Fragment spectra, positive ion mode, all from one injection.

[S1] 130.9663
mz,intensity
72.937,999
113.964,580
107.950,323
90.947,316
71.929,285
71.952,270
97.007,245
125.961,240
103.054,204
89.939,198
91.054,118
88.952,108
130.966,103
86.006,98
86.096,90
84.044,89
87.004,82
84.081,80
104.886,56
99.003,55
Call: Reads as inorganic or metal-containing ion. Retention time: 3.6 min.

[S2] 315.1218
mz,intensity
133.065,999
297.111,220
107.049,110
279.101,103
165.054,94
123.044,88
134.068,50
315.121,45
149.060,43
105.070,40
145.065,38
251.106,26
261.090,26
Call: [M+H]+ of C18H18O5; a weak lead is 6-Hydroxyenterolactone, O=C1OCC(Cc2cccc(O)c2)C1Cc1cc(O)ccc1O or something close to it. Likely class: Furanoid lignans. Retention time: 3.6 min.
Possible structures for C18H18O5 [M+H]+ (probability): 5-Hydroxyenterolactone, O=C1OCC(Cc2cccc(O)c2)C1Cc1cc(O)cc(O)c1, p=26% | 4'-Hydroxyenterolactone, O=C1OCC(Cc2ccc(O)c(O)c2)C1Cc1cccc(O)c1, p=10% | 4-Hydroxyenterolactone, O=C1OCC(Cc2cccc(O)c2)C1Cc1ccc(O)c(O)c1, p=8% | 6'-Hydroxyenterolactone, O=C1OCC(Cc2cc(O)ccc2O)C1Cc1cccc(O)c1, p=4% | 6-Hydroxyenterolactone, O=C1OCC(Cc2cccc(O)c2)C1Cc1cc(O)ccc1O, p=4% | none of these, p=48%

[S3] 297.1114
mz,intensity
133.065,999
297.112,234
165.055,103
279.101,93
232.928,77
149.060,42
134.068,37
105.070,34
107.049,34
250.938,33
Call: Composition C18H17O4+; not identified further. Retention time: 3.6 min.
Possible structures for C18H18O5 [M+H-H2O]+ (probability): 4-Hydroxyenterolactone, O=C1OCC(Cc2cccc(O)c2)C1Cc1ccc(O)c(O)c1, p=24% | 5-Hydroxyenterolactone, O=C1OCC(Cc2cccc(O)c2)C1Cc1cc(O)cc(O)c1, p=20% | 6-Hydroxyenterolactone, O=C1OCC(Cc2cccc(O)c2)C1Cc1cc(O)ccc1O, p=9% | 2-Hydroxyenterolactone, O=C1OCC(Cc2cccc(O)c2)C1Cc1cccc(O)c1O, p=4% | none of these, p=43%

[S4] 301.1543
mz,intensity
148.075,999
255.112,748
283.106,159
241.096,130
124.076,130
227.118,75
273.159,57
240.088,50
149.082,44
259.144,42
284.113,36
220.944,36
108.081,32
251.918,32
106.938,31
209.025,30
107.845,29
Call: Composition C17H21N2O3+; not identified further. This scan alone may not settle the call. Retention time: 3.6 min.

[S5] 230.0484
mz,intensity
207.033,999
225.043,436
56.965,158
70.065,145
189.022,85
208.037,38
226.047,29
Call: Reads as siloxane background ion. Retention time: 3.7 min.

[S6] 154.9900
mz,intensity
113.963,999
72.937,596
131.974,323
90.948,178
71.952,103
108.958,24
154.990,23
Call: Reads as inorganic or metal-containing ion. Retention time: 3.7 min.

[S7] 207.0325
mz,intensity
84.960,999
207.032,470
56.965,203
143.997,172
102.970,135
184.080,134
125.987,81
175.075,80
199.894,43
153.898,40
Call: Reads as inorganic or metal-containing ion. Retention time: 3.7 min.

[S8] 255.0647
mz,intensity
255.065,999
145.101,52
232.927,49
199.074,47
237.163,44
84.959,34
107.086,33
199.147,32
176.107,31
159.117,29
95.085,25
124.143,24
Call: Composition C15H11O4+; not identified further. This scan alone may not settle the call. Retention time: 3.7 min.

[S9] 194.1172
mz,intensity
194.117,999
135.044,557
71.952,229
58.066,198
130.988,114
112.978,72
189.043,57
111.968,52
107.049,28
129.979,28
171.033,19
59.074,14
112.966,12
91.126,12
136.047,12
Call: C11H16NO2+; most likely C11H16NO2 as [M]+. No structure assigned. Retention time: 3.7 min.
Possible structures for C11H16NO2 [M]+ (probability): (4-carboxyphenyl)methyl-trimethylazanium, C[N+](C)(C)Cc1ccc(C(=O)O)cc1, p=48% | (3-carboxyphenyl)methyl-trimethylazanium, C[N+](C)(C)Cc1cccc(C(=O)O)c1, p=3% | none of these, p=49%

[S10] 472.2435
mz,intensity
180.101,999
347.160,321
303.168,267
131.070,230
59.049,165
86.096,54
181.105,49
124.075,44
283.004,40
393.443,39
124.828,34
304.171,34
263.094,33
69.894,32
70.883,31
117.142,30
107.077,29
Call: Tentative formulas, best first: C25H34N3O6+ (score 0.38, explains 72%). Fragments with one fitting formula: 131.070 C6H11O3+, 86.096 C5H12N+, 59.049 C3H7O+. Retention time: 3.8 min.

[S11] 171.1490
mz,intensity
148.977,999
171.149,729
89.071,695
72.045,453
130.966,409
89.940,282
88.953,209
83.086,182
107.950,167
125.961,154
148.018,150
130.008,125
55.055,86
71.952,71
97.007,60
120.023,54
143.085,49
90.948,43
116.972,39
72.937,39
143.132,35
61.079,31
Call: Ion formula probably C9H19N2O+. Retention time: 3.8 min.

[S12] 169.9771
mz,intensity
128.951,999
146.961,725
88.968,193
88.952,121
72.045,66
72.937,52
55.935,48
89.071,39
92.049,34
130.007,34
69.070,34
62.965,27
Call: Reads as inorganic or metal-containing ion. Retention time: 3.8 min.

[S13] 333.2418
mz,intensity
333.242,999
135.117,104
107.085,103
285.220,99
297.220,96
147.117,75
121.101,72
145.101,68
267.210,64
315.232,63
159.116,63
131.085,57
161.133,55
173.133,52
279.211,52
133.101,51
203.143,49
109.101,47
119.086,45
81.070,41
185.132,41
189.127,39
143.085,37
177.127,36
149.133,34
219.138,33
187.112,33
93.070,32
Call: [M+H]+ of C21H32O3; a weak lead is Alfaxalone, CC(=O)C1CCC2C3CCC4CC(O)CCC4(C)C3C(=O)CC12C or something close to it. Likely class: Steroids and steroid derivatives. Retention time: 3.8 min.
Possible structures for C21H32O3 [M+H]+ (probability): Alfaxalone, CC(=O)C1CCC2C3CCC4CC(O)CCC4(C)C3C(=O)CC12C, p=47% | CC(=O)C1CCC2C3CCC4CC(O)CCC4(C)C3C3OC3C12C, p=6% | none of these, p=47%

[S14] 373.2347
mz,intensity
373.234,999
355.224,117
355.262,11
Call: Ion formula probably C21H34NaO4+. Retention time: 3.8 min.

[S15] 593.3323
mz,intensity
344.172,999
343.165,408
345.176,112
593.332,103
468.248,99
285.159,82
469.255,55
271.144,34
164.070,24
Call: Fragment formulas: 468.248 C26H34N3O5+, 343.165 C19H23N2O4+, 285.159 C17H21N2O2+. C33H45N4O6+; most likely C33H44N4O6 as [M+H]+. No structure assigned. Likely class: Tetrapyrroles and derivatives. Retention time: 3.8 min.
Possible structures for C33H44N4O6 [M+H]+ (probability): CCC1=C(C)C(Cc2[nH]c(C=C3N=C(CC4NC(=O)C(C)C4CC)C(C)=C3CCC(=O)O)c(CCC(=O)O)c2C)NC1=O (in silico), p=16% | none of these, p=84%

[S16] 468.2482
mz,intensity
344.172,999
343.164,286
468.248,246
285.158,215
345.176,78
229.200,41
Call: Tentative formulas, best first: C26H34N3O5+ (score 0.47, explains 81%). Retention time: 3.9 min.

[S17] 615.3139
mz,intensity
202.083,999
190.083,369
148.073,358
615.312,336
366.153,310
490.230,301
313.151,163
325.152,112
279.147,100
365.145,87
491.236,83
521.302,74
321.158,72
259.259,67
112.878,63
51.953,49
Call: Peaks explained: 202.083 C10H13NNaO2+, 190.083 C9H13NNaO2+, 148.073 C7H11NNaO+. Tentatively Urobilinogen, CCC1=C(C)C(Cc2[nH]c(Cc3[nH]c(CC4NC(=O)C(C)=C4CC)c(C)c3CCC(=O)O)c(CCC(=O)O)c2C)NC1=O (C33H44N4O6, [M+Na]+). Likely class: Tetrapyrroles and derivatives. Retention time: 3.9 min.
Possible structures for C33H44N4O6 [M+Na]+ (probability): Urobilinogen, CCC1=C(C)C(Cc2[nH]c(Cc3[nH]c(CC4NC(=O)C(C)=C4CC)c(C)c3CCC(=O)O)c(CCC(=O)O)c2C)NC1=O, p=68% | CCC1=C(C)C(Cc2[nH]c(Cc3[nH]c(CC4NC(=O)C(CC)=C4C)c(C)c3CCC(=O)O)c(CCC(=O)O)c2C)NC1=O, p=8% | none of these, p=24%

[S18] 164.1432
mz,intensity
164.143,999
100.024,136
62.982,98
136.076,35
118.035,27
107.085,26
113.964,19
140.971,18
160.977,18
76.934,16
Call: Composition C11H18N+; not identified further. This scan alone may not settle the call. Retention time: 4.0 min.

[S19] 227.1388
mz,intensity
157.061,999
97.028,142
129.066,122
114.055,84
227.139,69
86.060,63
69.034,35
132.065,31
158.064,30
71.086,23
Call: Likely pentobarbital, CCCC(C)C1(CC)C(=O)NC(=O)NC1=O (C11H18N2O3, [M+H]+). Likely class: Azolidines. Retention time: 4.0 min.
Possible structures for C11H18N2O3 [M+H]+ (probability): pentobarbital, CCCC(C)C1(CC)C(=O)NC(=O)NC1=O, p=74% | none of these, p=26%

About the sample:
Sample origin: Rattus
MS platform: Q Exactive
Preparation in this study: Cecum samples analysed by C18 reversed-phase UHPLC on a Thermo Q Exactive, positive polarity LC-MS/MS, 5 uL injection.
Material: cecum
Method: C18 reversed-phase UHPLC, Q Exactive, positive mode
Project: SEED - Rat Cecum
Keywords: SEED, CMI, rat, cecum
